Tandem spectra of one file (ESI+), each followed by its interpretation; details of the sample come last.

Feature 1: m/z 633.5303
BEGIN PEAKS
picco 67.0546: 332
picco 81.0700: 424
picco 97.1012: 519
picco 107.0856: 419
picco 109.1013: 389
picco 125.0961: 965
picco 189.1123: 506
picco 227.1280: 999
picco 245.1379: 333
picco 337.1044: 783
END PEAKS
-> Ion formula probably C36H73O8+. This scan alone may not settle the call. Elutes at 230 s.
Candidates for C18H36O4 [2M+H]+, with the chance of each: 0.30 9,10-Dihydroxystearic acid, CCCCCCCCC(O)C(O)CCCCCCCC(=O)O | 0.10 9,18-dihydroxyoctadecanoic acid, O=C(O)CCCCCCCC(O)CCCCCCCCCO | 0.08 10,18-dihydroxyoctadecanoic acid, O=C(O)CCCCCCCCC(O)CCCCCCCCO | 0.03 8,10-dihydroxyoctadecanoic acid, CCCCCCCCC(O)CC(O)CCCCCCC(=O)O | 0.03 8,11-dihydroxyoctadecanoic acid, CCCCCCCC(O)CCC(O)CCCCCCC(=O)O | 0.46 something else
Annotated peaks: 67.0546 C5H7+ | 81.0700 C6H9+ | 97.1012 C7H13+ | 107.0856 C8H11+ | 109.1013 C8H13+ | 189.1123 C9H17O4+ | 227.1280 C12H19O4+ | 245.1379 C12H21O5+

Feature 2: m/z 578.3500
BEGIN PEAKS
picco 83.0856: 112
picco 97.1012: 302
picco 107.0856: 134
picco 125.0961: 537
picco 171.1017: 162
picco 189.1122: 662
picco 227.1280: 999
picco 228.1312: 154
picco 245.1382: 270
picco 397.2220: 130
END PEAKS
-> Ion formula probably C28H52NO11+. Elutes at 231 s.
Annotated peaks: 83.0856 C6H11+ | 97.1012 C7H13+ | 107.0856 C8H11+ | 171.1017 C9H15O3+ | 189.1122 C9H17O4+ | 227.1280 C12H19O4+ | 245.1382 C12H21O5+

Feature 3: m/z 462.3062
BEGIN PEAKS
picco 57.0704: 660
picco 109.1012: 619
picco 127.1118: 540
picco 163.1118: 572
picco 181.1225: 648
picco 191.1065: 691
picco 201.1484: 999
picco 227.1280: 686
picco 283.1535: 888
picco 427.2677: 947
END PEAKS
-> C23H44NO8+; most likely C23H40O8 as [M+NH4]+. No structure assigned. This scan alone may not settle the call. Elutes at 231 s.
Annotated peaks: 57.0704 C4H9+ | 109.1012 C8H13+ | 127.1118 C8H15O+ | 163.1118 C11H15O+ | 181.1225 C11H17O2+ | 191.1065 C12H15O2+ | 201.1484 C11H21O3+ | 227.1280 C12H19O4+ | 427.2677 C23H39O7+ (H2O + NH3 lost)

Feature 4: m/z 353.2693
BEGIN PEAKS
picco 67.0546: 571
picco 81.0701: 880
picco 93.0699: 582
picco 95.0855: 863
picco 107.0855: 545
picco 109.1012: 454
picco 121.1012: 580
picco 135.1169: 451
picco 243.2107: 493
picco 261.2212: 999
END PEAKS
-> A weak lead: MG 18:3, C21H36O4, [M+H]+. Elutes at 231 s.
Annotated peaks: 67.0546 C5H7+ | 81.0701 C6H9+ | 93.0699 C7H9+ | 95.0855 C7H11+ | 107.0855 C8H11+ | 109.1012 C8H13+ | 135.1169 C10H15+ | 243.2107 C18H27+ | 261.2212 C18H29O+ (C3H8O3 lost)

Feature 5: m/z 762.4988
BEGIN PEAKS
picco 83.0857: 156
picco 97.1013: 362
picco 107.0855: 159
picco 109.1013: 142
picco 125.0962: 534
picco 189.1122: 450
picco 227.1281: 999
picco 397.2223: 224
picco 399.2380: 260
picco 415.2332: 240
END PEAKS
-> C39H72NO13+; most likely C39H68O13 as [M+NH4]+. No structure assigned. Elutes at 231 s.
Annotated peaks: 83.0857 C6H11+ | 97.1013 C7H13+ | 107.0855 C8H11+ | 109.1013 C8H13+ | 189.1122 C9H17O4+ | 227.1281 C12H19O4+ | 397.2223 C21H33O7+ | 399.2380 C21H35O7+ | 415.2332 C21H35O8+

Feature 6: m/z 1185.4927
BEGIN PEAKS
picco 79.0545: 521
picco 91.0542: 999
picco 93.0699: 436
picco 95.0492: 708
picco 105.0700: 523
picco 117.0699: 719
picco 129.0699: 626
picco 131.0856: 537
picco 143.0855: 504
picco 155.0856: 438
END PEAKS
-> Fragments with one fitting formula: 155.0856 C12H11+, 143.0855 C11H11+, 131.0856 C10H11+, 129.0699 C10H9+, 117.0699 C9H9+, 105.0700 C8H9+, 93.0699 C7H9+, 91.0542 C7H7+, 79.0545 C6H7+. Often a marker: 91.0542 (benzyl or tropylium); isomers are possible. Formula: undetermined. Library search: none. Elutes at 232 s.

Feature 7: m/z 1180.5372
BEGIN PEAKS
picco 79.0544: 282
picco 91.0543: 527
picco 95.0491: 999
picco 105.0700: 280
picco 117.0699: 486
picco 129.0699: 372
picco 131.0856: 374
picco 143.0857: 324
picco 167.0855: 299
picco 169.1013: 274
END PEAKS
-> Fragments with one fitting formula: 169.1013 C13H13+, 143.0857 C11H11+, 131.0856 C10H11+, 129.0699 C10H9+, 117.0699 C9H9+, 105.0700 C8H9+, 91.0543 C7H7+, 79.0544 C6H7+. Often a marker: 91.0543 (benzyl or tropylium); isomers are possible. Formula: undetermined. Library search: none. Elutes at 232 s.

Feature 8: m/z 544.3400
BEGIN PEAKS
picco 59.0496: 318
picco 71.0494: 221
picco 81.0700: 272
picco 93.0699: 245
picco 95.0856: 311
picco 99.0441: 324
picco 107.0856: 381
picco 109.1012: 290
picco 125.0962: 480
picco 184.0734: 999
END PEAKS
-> Ion formula probably C28H51NO7P+. Elutes at 233 s.
Annotated peaks: 59.0496 C3H7O+ | 71.0494 C4H7O+ | 81.0700 C6H9+ | 93.0699 C7H9+ | 95.0856 C7H11+ | 99.0441 C5H7O2+ | 107.0856 C8H11+ | 109.1012 C8H13+ | 184.0734 C5H15NO4P+

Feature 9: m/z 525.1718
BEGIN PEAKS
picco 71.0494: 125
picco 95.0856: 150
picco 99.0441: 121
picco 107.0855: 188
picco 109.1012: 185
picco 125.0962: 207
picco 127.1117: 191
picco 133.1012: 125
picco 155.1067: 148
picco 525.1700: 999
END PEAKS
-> C26H30NaO10+; most likely C26H30O10 as [M+Na]+. No structure assigned. This ion alone may not settle the call. Elutes at 233 s.
Annotated peaks: 71.0494 C4H7O+ | 95.0856 C7H11+ | 99.0441 C5H7O2+ | 107.0855 C8H11+ | 109.1012 C8H13+ | 127.1117 C8H15O+ | 133.1012 C10H13+ | 155.1067 C9H15O2+ | 525.1700 C26H30NaO10+ (precursor)

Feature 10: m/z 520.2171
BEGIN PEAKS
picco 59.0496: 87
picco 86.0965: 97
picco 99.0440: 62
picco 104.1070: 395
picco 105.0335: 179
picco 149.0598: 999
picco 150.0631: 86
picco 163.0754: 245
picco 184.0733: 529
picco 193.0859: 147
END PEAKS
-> Fragments with one fitting formula: 104.1070 C5H14NO+, 86.0965 C5H12N+, 59.0496 C3H7O+. Often a marker: 104.1070 (choline); isomers are possible. Formula: undetermined. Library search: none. Elutes at 233 s.

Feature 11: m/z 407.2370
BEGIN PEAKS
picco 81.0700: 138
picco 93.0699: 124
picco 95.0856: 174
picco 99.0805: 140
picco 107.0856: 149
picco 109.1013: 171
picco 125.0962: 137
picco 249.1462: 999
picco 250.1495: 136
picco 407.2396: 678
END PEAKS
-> Fragments with one fitting formula: 109.1013 C8H13+, 107.0856 C8H11+, 99.0805 C6H11O+, 95.0856 C7H11+, 93.0699 C7H9+, 81.0700 C6H9+. Formula: undetermined. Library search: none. Elutes at 235 s.

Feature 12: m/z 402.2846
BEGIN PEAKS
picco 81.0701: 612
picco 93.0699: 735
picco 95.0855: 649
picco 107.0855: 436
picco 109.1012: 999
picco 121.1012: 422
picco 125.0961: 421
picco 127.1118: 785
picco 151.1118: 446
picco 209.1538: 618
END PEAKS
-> C21H40NO6+; most likely C21H36O6 as [M+NH4]+. No structure assigned. Elutes at 235 s.
Candidates for C21H36O6 [M+NH4]+, with the chance of each: 0.14 CCC1OC(=O)C(C)C(=O)C(C)C(O)C(C)CC(C)C(=O)C(C)C(O)C1C | 0.09 CCCC1OC(=O)C(C)C(O)C(C)C(=O)C(C)CCC(=O)C(C)C(O)C1C | 0.77 something else
Annotated peaks: 81.0701 C6H9+ | 93.0699 C7H9+ | 95.0855 C7H11+ | 107.0855 C8H11+ | 109.1012 C8H13+ | 127.1118 C8H15O+ | 151.1118 C10H15O+ | 209.1538 C13H21O2+

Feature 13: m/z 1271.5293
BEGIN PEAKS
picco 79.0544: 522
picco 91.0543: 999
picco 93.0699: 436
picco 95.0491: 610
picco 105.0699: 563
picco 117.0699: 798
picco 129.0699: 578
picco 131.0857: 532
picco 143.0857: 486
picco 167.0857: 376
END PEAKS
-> Fragments with one fitting formula: 143.0857 C11H11+, 131.0857 C10H11+, 129.0699 C10H9+, 117.0699 C9H9+, 105.0699 C8H9+, 93.0699 C7H9+, 91.0543 C7H7+, 79.0544 C6H7+. Often a marker: 91.0543 (benzyl or tropylium); isomers are possible. Formula: undetermined. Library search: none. Elutes at 236 s.

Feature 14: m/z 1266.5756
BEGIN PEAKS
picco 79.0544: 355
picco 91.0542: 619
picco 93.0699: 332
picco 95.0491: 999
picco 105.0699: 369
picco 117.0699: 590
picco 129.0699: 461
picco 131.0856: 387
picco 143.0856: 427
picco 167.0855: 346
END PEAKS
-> Fragments with one fitting formula: 143.0856 C11H11+, 131.0856 C10H11+, 129.0699 C10H9+, 117.0699 C9H9+, 105.0699 C8H9+, 93.0699 C7H9+, 91.0542 C7H7+, 79.0544 C6H7+. Often a marker: 91.0542 (benzyl or tropylium); isomers are possible. Formula: undetermined. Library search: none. Elutes at 236 s.

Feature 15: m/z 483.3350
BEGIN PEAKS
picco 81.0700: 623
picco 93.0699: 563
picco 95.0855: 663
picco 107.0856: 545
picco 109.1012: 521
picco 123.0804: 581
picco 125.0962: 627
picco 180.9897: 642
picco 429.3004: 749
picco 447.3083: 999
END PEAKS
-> Fragments with one fitting formula: 109.1012 C8H13+, 107.0856 C8H11+, 95.0855 C7H11+, 93.0699 C7H9+, 81.0700 C6H9+. Formula: undetermined. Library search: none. Elutes at 236 s.

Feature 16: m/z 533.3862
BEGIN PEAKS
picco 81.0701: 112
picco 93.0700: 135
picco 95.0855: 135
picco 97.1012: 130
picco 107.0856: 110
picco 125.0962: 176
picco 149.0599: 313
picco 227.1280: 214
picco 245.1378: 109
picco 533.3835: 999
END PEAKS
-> Ion formula probably C32H53O6+. This ion alone may not settle the call. Elutes at 237 s.
Annotated peaks: 81.0701 C6H9+ | 93.0700 C7H9+ | 95.0855 C7H11+ | 97.1012 C7H13+ | 107.0856 C8H11+ | 149.0599 C9H9O2+ | 227.1280 C12H19O4+ | 245.1378 C12H21O5+ | 533.3835 C32H53O6+ (precursor)

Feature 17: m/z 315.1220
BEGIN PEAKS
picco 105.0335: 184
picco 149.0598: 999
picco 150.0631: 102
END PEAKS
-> [M+H]+ of C18H18O5, probably Diethylene glycol dibenzoate, O=C(OCCOCCOC(=O)c1ccccc1)c1ccccc1. Elutes at 238 s.
Candidates for C18H18O5 [M+H]+, with the chance of each: 0.84 Diethylene glycol dibenzoate, O=C(OCCOCCOC(=O)c1ccccc1)c1ccccc1 | 0.16 something else
Annotated peaks: 105.0335 C7H5O+ benzoyl | 149.0598 C9H9O2+ (piece *CCOC(=O)c1ccccc1)

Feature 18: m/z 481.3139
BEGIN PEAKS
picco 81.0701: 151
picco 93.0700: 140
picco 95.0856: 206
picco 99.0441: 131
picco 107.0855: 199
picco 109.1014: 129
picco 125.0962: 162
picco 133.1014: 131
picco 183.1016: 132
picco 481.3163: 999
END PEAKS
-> Composition C27H45O7+; not identified further. This scan alone may not settle the call. Elutes at 238 s.
Annotated peaks: 81.0701 C6H9+ | 93.0700 C7H9+ | 95.0856 C7H11+ | 99.0441 C5H7O2+ | 107.0855 C8H11+ | 109.1014 C8H13+ | 133.1014 C10H13+ | 183.1016 C10H15O3+ | 481.3163 C27H45O7+ (precursor)

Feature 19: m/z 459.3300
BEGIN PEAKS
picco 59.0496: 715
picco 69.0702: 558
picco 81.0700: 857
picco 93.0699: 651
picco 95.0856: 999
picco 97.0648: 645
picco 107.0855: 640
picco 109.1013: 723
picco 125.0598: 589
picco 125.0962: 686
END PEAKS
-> Fragments with one fitting formula: 109.1013 C8H13+, 107.0855 C8H11+, 95.0856 C7H11+, 93.0699 C7H9+, 81.0700 C6H9+, 69.0702 C5H9+, 59.0496 C3H7O+. Ranked ion formulas (unconfirmed): C25H47O7+, score 0.47. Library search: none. Elutes at 238 s.

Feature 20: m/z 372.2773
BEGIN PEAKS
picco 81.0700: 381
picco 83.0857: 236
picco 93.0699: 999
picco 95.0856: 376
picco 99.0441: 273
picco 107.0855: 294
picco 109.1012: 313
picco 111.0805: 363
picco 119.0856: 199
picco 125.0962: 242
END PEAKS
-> C20H38NO5+; most likely C20H34O5 as [M+NH4]+. No structure assigned. Elutes at 239 s.
Annotated peaks: 81.0700 C6H9+ | 83.0857 C6H11+ | 93.0699 C7H9+ | 95.0856 C7H11+ | 99.0441 C5H7O2+ | 107.0855 C8H11+ | 109.1012 C8H13+ | 111.0805 C7H11O+ | 119.0856 C9H11+

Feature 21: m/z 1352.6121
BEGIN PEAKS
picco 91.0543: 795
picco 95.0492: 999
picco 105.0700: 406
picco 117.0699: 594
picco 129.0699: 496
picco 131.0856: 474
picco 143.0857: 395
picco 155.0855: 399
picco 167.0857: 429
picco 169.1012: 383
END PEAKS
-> Fragments with one fitting formula: 169.1012 C13H13+, 155.0855 C12H11+, 143.0857 C11H11+, 131.0856 C10H11+, 129.0699 C10H9+, 117.0699 C9H9+, 105.0700 C8H9+, 91.0543 C7H7+. Often a marker: 91.0543 (benzyl or tropylium); isomers are possible. Formula: undetermined. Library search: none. Elutes at 239 s.

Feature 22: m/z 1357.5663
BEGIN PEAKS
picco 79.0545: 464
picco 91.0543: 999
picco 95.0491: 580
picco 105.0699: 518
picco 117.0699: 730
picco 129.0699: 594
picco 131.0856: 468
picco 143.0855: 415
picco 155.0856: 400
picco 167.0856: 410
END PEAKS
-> Fragments with one fitting formula: 155.0856 C12H11+, 143.0855 C11H11+, 131.0856 C10H11+, 129.0699 C10H9+, 117.0699 C9H9+, 105.0699 C8H9+, 91.0543 C7H7+, 79.0545 C6H7+. Often a marker: 91.0543 (benzyl or tropylium); isomers are possible. Formula: undetermined. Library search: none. Elutes at 239 s.

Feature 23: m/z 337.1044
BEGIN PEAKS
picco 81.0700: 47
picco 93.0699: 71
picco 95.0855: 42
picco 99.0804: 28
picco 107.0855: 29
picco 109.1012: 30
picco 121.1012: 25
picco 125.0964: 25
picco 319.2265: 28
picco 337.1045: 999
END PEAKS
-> C18H18NaO5+; most likely C18H18O5 as [M+Na]+. No structure assigned. Elutes at 239 s.
Annotated peaks: 81.0700 C6H9+ | 93.0699 C7H9+ | 95.0855 C7H11+ | 99.0804 C6H11O+ | 107.0855 C8H11+ | 109.1012 C8H13+ | 337.1045 C18H18NaO5+ (precursor)

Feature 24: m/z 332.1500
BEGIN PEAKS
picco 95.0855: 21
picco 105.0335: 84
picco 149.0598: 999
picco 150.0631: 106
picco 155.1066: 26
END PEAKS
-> Tentatively Diethylene glycol dibenzoate, O=C(OCCOCCOC(=O)c1ccccc1)c1ccccc1 (C18H18O5, [M+NH4]+). Likely class: Benzene and substituted derivatives. Elutes at 239 s.
Candidates for C18H18O5 [M+NH4]+, with the chance of each: 0.70 Diethylene glycol dibenzoate, O=C(OCCOCCOC(=O)c1ccccc1)c1ccccc1 | 0.30 something else
Annotated peaks: 105.0335 C7H5O+ | 149.0598 C9H9O2+

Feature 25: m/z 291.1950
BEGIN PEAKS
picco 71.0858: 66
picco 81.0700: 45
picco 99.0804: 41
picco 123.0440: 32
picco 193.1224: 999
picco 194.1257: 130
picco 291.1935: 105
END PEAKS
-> Composition C18H27O3+; not identified further. This scan alone may not settle the call. Elutes at 240 s.
Annotated peaks: 71.0858 C5H11+ | 81.0700 C6H9+ | 99.0804 C6H11O+ | 193.1224 C12H17O2+ (C6H10O lost) | 291.1935 C18H27O3+ (precursor)

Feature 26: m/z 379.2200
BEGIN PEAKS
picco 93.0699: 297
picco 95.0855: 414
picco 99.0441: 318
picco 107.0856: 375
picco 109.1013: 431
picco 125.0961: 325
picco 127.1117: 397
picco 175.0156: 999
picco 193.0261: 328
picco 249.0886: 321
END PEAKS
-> Fragments with one fitting formula: 109.1013 C8H13+, 107.0856 C8H11+, 95.0855 C7H11+, 93.0699 C7H9+. Formula: undetermined. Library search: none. Elutes at 240 s.

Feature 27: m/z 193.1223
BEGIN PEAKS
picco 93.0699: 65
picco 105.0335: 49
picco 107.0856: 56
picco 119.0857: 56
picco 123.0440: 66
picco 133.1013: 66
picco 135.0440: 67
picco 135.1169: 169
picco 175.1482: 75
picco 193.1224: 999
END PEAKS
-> C12H17O2+; most likely C12H16O2 as [M+H]+. No structure assigned. Elutes at 240 s.
Annotated peaks: 93.0699 C7H9+ | 105.0335 C7H5O+ (C5H12O lost) | 107.0856 C8H11+ (C4H6O2 lost) | 119.0857 C9H11+ (C3H6O2 lost) | 123.0440 C7H7O2+ (C5H10 lost) | 133.1013 C10H13+ (C2H4O2 lost) | 135.0440 C8H7O2+ (C4H10 lost) | 135.1169 C10H15+ (C2H2O2 lost) | 193.1224 C12H17O2+ (precursor)

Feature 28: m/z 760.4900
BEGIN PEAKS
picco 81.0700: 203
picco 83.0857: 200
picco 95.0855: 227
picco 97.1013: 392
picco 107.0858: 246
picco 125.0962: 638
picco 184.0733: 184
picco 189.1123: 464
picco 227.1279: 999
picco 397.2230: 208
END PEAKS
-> Fragments with one fitting formula: 107.0858 C8H11+, 97.1013 C7H13+, 95.0855 C7H11+, 83.0857 C6H11+, 81.0700 C6H9+. Formula: undetermined. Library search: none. Elutes at 242 s.

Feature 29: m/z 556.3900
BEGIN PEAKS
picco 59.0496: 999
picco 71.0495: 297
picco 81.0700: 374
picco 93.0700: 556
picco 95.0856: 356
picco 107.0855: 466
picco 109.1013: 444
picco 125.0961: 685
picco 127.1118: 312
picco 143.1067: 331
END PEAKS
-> Fragments with one fitting formula: 109.1013 C8H13+, 107.0855 C8H11+, 95.0856 C7H11+, 93.0700 C7H9+, 81.0700 C6H9+, 71.0495 C4H7O+, 59.0496 C3H7O+. Formula: undetermined. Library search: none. Elutes at 242 s.

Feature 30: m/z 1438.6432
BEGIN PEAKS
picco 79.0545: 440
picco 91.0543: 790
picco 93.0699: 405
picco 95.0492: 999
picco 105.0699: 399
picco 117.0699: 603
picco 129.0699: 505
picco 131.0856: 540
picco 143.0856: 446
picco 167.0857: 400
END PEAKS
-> Fragments with one fitting formula: 143.0856 C11H11+, 131.0856 C10H11+, 129.0699 C10H9+, 117.0699 C9H9+, 105.0699 C8H9+, 93.0699 C7H9+, 91.0543 C7H7+, 79.0545 C6H7+. Often a marker: 91.0543 (benzyl or tropylium); isomers are possible. Formula: undetermined. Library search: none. Elutes at 242 s.

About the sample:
Organism: Homo sapiens
Instrument: Q Exactive
Material: oral cavity swab
Time: day 5
Method: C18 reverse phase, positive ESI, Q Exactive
Extract: ethanol-water (9:1)
Repository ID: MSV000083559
